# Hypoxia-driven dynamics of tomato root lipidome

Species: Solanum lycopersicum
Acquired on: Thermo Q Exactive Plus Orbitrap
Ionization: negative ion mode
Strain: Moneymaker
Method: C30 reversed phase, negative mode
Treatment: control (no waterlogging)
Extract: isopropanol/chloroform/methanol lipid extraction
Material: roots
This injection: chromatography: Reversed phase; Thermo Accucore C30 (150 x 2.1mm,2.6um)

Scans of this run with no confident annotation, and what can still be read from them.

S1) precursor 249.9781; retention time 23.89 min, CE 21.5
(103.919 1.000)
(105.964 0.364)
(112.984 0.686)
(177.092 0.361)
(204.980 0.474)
Likely inorganic or metal-containing ion. Confidence 0.65.

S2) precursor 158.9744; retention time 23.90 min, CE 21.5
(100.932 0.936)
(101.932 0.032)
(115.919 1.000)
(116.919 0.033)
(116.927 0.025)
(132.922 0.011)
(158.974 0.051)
Likely inorganic or metal-containing ion. Confidence 0.80.

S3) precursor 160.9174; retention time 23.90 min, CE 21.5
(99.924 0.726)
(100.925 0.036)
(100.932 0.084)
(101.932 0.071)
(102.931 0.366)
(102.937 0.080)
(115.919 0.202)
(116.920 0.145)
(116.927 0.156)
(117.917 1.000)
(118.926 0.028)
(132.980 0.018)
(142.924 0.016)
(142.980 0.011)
Likely inorganic or metal-containing ion. Confidence 0.80. The spectrum may be mixed.

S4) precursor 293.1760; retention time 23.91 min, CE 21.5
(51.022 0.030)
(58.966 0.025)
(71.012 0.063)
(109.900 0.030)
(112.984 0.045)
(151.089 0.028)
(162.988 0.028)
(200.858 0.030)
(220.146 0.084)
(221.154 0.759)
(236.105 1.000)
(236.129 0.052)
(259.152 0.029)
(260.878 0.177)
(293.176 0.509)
Ion formula probably C17H25O4-. The call may need more than this one scan. Confidence 0.84.
Annotated peaks: 293.176 precursor | 236.105 C13H16O4-• | 221.154 C14H21O2- (C3H4O2 lost)

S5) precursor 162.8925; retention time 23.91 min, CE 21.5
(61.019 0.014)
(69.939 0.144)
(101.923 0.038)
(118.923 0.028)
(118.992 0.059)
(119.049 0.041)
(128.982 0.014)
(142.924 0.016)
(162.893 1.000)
Likely inorganic or metal-containing ion. A better scan would help confirm this. Confidence 0.78.

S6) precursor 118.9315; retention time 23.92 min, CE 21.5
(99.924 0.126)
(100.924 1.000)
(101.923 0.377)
Likely inorganic or metal-containing ion. Confidence 0.80. The spectrum may be mixed.

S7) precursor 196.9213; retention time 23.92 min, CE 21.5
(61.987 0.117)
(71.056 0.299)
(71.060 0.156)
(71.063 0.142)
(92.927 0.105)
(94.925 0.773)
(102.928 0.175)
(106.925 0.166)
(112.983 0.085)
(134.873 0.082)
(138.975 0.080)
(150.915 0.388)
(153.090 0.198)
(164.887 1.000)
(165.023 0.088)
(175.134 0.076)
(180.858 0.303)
Likely inorganic or metal-containing ion. Confidence 0.80.

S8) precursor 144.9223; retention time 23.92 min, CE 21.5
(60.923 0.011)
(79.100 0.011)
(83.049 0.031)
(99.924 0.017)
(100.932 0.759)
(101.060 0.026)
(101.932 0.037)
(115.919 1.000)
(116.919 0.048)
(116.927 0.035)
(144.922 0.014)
Likely inorganic or metal-containing ion. Confidence 0.80.
